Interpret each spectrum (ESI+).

Scan(spectrum_id=1, precursor=412.4134, mz=[55.0573, 83.0873, 88.0768, 88.1133, 100.1125, 313.1431, 325.2285, 325.2825, 395.3444, 395.3870, 395.4582], rel=[2.65, 3.78, 36.06, 100.00, 77.69, 1.15, 2.34, 4.68, 6.77, 5.80, 1.29], ion=["", "", "C4H10NO+", "", "C6H14N+", "", "", "", "", "C26H51O2+", ""])
ID: The ion is C26H54NO2+. This scan alone may not settle the call. Elutes at 240 s.

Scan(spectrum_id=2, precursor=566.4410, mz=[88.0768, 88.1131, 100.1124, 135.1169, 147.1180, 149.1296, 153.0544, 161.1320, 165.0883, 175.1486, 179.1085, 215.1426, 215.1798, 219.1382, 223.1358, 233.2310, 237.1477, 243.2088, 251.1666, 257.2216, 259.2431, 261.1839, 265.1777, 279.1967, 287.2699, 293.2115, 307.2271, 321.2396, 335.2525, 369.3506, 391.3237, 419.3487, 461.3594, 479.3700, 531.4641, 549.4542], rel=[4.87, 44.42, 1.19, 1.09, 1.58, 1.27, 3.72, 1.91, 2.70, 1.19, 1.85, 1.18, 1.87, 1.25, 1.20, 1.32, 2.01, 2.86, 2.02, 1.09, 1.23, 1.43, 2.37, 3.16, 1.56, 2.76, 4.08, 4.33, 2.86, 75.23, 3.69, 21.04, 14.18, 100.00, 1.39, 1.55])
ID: Best ion formula, uncertain: C33H60NO6+. This scan alone may not settle the call. Elutes at 246 s.

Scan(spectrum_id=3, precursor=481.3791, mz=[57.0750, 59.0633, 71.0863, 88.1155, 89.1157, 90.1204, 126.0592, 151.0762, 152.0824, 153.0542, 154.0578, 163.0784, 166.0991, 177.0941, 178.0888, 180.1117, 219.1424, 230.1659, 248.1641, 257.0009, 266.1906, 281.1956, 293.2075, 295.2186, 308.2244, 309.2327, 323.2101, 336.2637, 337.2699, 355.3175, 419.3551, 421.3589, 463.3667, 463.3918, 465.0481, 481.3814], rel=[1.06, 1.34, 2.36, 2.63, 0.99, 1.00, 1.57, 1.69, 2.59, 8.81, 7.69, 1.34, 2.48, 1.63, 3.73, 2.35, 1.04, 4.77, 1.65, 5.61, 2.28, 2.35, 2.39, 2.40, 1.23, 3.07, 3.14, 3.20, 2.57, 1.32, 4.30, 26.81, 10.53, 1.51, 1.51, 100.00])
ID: Best ion formula, uncertain: C29H51O5+. What was isolated is the M+2 isotope of that ion. Elutes at 245 s.

Scan(spectrum_id=4, precursor=598.4290, mz=[88.0789, 88.1122, 100.1118, 197.1028, 280.2360, 317.1755, 317.1859, 318.1768, 335.2615, 405.3730, 429.3656, 429.3763, 447.3750, 470.3741, 471.3960, 501.3871, 509.3742, 527.3694, 527.4656, 527.4929, 545.3778, 545.4973, 563.4034, 563.4688, 563.5017, 580.3992, 581.3870, 581.4047, 581.5109, 598.4296], rel=[1.76, 2.69, 1.77, 1.10, 1.05, 1.39, 1.39, 2.05, 1.15, 100.00, 1.08, 1.62, 5.68, 5.43, 2.04, 1.46, 1.41, 2.87, 2.94, 2.76, 14.38, 19.37, 1.86, 1.11, 10.40, 1.13, 1.89, 7.17, 27.86, 88.62], ion=["", "", "", "", "", "", "", "", "", "C27H49O2+", "", "", "", "", "", "", "", "", "", "", "", "", "", "", "", "", "", "C33H57O8+", "", "C33H60NO8+ precursor"])
ID: C33H60NO8+; most likely C33H56O8 as [M+NH4]+. No structure assigned. This scan alone may not settle the call. Elutes at 233 s.
Structure candidates for C33H56O8 [M+NH4]+, most likely first: CCCCCCCCCCCCCCCCCCCCCc1cc(O)cc(OC2OC(C(=O)O)C(O)C(O)C2O)c1 (in silico), p=0.17; other, p=0.83

Scan(spectrum_id=5, precursor=439.3416, mz=[71.0944, 83.0913, 95.0839, 111.1162, 121.1008, 123.1173, 125.1305, 137.0997, 137.1316, 141.1611, 151.0758, 161.1334, 165.0881, 165.1571, 175.1463, 179.1440, 214.8882, 221.1756, 240.1464, 249.2266, 257.0115, 291.2312, 307.2696, 315.3023, 317.3198, 333.3152, 335.3271, 351.3259, 351.3456, 361.3120, 377.3274, 379.3151, 379.3310, 395.3500, 421.3281, 439.3419], rel=[2.86, 2.65, 3.31, 2.55, 7.46, 5.53, 2.71, 3.97, 5.11, 2.59, 4.17, 3.07, 2.49, 2.49, 3.52, 4.54, 6.39, 2.88, 3.75, 3.06, 6.99, 3.31, 2.55, 13.64, 6.90, 27.93, 2.66, 38.65, 8.17, 28.00, 2.82, 13.21, 6.13, 22.63, 12.71, 100.00], ion=["", "", "", "C8H15+", "C9H13+", "C9H15+", "", "", "", "", "C9H11O2+", "C12H17+", "", "", "", "C12H19O+", "", "C11H25O4+", "", "", "", "C19H31O2+", "", "", "C23H41+", "C23H41O+", "", "C23H43O2+", "", "C24H41O2+", "", "", "", "C25H47O3+", "", "C26H47O5+ precursor"])
ID: C26H47O5+; most likely C26H46O5 as [M+H]+. No structure assigned. Elutes at 237 s.
Structure candidates for C26H46O5 [M+H]+, most likely first: CCCCCCCCCCCCCCCCCC=C1CC(CO)(COC(C)=O)OC1=O, p=0.46; other, p=0.54

Scan(spectrum_id=6, precursor=479.3725, mz=[57.0733, 71.0881, 85.1017, 88.0765, 88.1127, 89.0611, 89.1173, 125.0603, 151.0739, 153.0551, 163.0746, 165.0906, 177.0914, 179.1055, 191.1068, 195.1046, 205.1209, 209.1145, 215.1438, 219.1381, 223.1332, 233.1545, 237.1478, 251.1626, 265.1778, 275.2016, 279.1949, 293.2115, 307.2263, 321.2420, 335.2581, 349.2754, 391.3196, 419.3505, 461.3605, 479.3732], rel=[1.66, 2.28, 2.03, 2.13, 8.31, 1.58, 2.08, 2.61, 5.07, 13.75, 2.51, 5.60, 3.10, 2.29, 2.17, 1.28, 1.94, 1.42, 1.57, 1.75, 2.06, 1.48, 2.89, 3.75, 5.49, 1.56, 5.47, 6.60, 5.19, 4.90, 3.58, 1.77, 5.42, 35.21, 20.03, 100.00], ion=["", "", "C6H13+", "", "", "", "", "C7H9O2+", "", "C8H9O3+", "C10H11O2+", "C10H13O2+", "C11H13O2+", "", "C12H15O2+", "", "", "", "C15H19O+", "C14H19O2+", "C13H19O3+", "C15H21O2+", "C14H21O3+", "", "", "C18H27O2+", "C17H27O3+", "C18H29O3+", "C19H31O3+", "C20H33O3+", "C21H35O3+", "C22H37O3+", "C25H43O3+", "C27H47O3+", "C29H49O4+", "C29H51O5+ precursor"])
ID: C29H51O5+; most likely C29H50O5 as [M+H]+. No structure assigned. Elutes at 245 s.

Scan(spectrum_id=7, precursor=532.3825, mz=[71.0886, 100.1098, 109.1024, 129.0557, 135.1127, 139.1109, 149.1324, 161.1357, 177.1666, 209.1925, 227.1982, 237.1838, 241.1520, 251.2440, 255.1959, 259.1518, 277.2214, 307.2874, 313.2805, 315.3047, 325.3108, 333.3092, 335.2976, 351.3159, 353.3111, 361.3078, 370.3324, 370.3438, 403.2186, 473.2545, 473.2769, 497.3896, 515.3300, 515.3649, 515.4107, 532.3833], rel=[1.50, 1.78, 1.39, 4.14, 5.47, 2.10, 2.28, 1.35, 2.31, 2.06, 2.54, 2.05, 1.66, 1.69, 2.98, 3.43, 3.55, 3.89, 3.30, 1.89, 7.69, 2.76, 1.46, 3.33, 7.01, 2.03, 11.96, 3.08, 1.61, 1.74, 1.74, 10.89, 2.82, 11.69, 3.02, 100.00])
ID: Losses from the precursor: C6H10O5 to 370.3324. By mass alone: 149.1324 C11H17+, 135.1127 C5H15N2O2+, 129.0557 C6H9O3+. Elutes at 241 s.

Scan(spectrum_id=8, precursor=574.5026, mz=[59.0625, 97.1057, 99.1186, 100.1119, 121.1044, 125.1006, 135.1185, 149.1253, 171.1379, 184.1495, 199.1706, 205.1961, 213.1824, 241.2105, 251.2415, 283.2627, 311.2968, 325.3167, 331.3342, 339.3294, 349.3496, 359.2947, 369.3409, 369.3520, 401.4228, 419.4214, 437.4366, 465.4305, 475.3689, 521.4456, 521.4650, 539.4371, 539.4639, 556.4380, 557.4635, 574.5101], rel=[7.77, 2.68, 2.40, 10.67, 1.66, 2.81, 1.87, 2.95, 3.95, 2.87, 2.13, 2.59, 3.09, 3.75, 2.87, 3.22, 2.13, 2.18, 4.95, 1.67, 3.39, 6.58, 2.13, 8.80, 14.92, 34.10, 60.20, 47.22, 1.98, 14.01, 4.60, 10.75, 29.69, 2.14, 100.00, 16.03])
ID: The ion is C33H68NO6+. This scan alone may not settle the call. Elutes at 252 s.

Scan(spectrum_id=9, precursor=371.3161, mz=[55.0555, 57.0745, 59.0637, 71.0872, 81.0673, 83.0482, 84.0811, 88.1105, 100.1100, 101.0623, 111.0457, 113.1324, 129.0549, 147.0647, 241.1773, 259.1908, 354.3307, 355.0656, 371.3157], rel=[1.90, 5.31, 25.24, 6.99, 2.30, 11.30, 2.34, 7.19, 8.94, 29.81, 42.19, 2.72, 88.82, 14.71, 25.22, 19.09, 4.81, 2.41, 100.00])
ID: The ion is C22H43O4+. This scan alone may not settle the call. Elutes at 250 s.

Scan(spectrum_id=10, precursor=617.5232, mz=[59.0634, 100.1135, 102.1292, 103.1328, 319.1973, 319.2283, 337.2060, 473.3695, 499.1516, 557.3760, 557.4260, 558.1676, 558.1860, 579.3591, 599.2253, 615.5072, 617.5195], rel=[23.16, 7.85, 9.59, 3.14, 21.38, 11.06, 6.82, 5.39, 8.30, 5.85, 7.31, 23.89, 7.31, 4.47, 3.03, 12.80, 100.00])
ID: The ion is C38H69N2O4+. This ion alone may not settle the call. Elutes at 239 s.

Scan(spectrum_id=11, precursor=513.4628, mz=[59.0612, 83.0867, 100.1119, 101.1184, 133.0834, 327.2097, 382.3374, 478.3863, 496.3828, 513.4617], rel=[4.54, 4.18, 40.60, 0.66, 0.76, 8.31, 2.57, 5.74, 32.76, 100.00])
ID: By mass alone: 100.1119 C6H14N+, 59.0612 C2H7N2+. Elutes at 246 s.

Scan(spectrum_id=12, precursor=388.3431, mz=[55.0584, 57.0726, 71.0878, 83.0495, 100.1156, 101.0600, 111.0453, 113.1330, 129.0555, 147.0651, 177.1145, 241.1807, 259.1918, 371.2261, 371.3162, 388.3460], rel=[1.56, 2.37, 2.96, 2.24, 1.08, 9.72, 20.41, 1.31, 55.81, 16.72, 1.57, 15.33, 20.07, 2.99, 100.00, 17.48], ion=["", "", "", "", "", "C5H9O2+", "", "", "C6H9O3+", "C6H11O4+", "", "", "C14H27O4+ (piece *OC(=O)CCCCC(=O)OCC(CC)CCCC)", "", "C22H43O4+", "C22H46NO4+ precursor"])
ID: [M+NH4]+ of C22H42O4, probably Di(2-ethylhexyl) adipate, CCCCC(CC)COC(=O)CCCCC(=O)OCC(CC)CCCC. Elutes at 245 s.
Structure candidates for C22H42O4 [M+NH4]+, most likely first: Di(2-ethylhexyl) adipate, CCCCC(CC)COC(=O)CCCCC(=O)OCC(CC)CCCC, p=0.85; Dioctyl adipate, CCCCCCCCOC(=O)CCCCC(=O)OCCCCCCCC, p=0.07; other, p=0.08

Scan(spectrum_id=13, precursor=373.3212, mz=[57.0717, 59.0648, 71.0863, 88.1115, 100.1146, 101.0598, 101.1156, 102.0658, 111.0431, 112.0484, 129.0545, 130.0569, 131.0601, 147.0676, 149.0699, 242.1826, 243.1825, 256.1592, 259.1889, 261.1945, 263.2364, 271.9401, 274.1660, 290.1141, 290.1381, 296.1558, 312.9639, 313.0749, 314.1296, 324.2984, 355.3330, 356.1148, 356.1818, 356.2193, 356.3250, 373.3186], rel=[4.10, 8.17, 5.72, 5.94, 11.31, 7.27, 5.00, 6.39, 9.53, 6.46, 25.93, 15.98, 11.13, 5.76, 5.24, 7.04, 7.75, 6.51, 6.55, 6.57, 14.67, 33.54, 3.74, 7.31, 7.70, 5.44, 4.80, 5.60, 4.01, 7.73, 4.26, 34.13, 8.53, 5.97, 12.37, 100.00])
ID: By mass alone: 131.0601 C8H7N2+, 102.0658 C3H8N3O+, 88.1115 C5H14N+, 71.0863 C5H11+. Elutes at 249 s.

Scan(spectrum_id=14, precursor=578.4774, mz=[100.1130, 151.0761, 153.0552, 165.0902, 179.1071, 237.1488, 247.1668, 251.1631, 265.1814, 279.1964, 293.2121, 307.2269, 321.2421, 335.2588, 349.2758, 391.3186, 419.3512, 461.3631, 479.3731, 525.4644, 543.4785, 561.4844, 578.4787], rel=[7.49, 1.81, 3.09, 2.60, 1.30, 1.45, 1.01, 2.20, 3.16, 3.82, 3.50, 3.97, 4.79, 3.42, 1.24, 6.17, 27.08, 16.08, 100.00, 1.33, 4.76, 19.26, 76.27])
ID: Formula candidates: C35H64NO5+, score 0.72. Under C35H64NO5+: fragment formulas: 479.3731 C29H51O5+, 461.3631 C29H49O4+, 419.3512 C27H47O3+, 321.2421 C20H33O3+. Elutes at 247 s.

Scan(spectrum_id=15, precursor=462.3930, mz=[69.0734, 71.0839, 147.0708, 149.0953, 150.0892, 151.0757, 159.1157, 165.0940, 166.0850, 175.0828, 175.1143, 177.0880, 178.0853, 180.0959, 188.0799, 189.0921, 191.1106, 202.0925, 203.1044, 205.1200, 207.0305, 217.1272, 231.1377, 268.2969, 341.0192, 379.2079, 403.3631, 415.3600, 418.3260, 427.3557, 429.0851, 442.9721, 444.3829, 445.1201, 445.1282, 462.3938], rel=[1.14, 1.50, 2.00, 3.02, 3.12, 7.23, 1.38, 7.03, 12.15, 3.45, 1.45, 3.76, 6.99, 1.10, 1.88, 7.50, 1.14, 1.76, 10.75, 2.75, 1.18, 4.68, 4.92, 1.80, 6.23, 1.60, 1.65, 2.24, 1.12, 18.76, 9.09, 1.73, 99.90, 3.48, 1.16, 100.00], ion=["", "", "", "", "", "C9H11O2+", "", "", "", "", "", "", "", "", "", "C12H13O2+", "", "", "", "", "", "", "C15H19O2+", "", "", "", "", "", "", "C29H47O2+", "", "", "C29H50NO2+", "", "", "C29H52NO3+ precursor"])
ID: Best ion formula, uncertain: C29H52NO3+. This ion alone may not settle the call. Elutes at 241 s.

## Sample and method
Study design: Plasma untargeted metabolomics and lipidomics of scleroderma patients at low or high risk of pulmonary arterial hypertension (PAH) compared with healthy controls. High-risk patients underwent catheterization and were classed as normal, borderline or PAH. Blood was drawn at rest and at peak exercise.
Run details: method: reversed-phase LC-MS, positive mode, QTOF; run type: pooled QC
Title: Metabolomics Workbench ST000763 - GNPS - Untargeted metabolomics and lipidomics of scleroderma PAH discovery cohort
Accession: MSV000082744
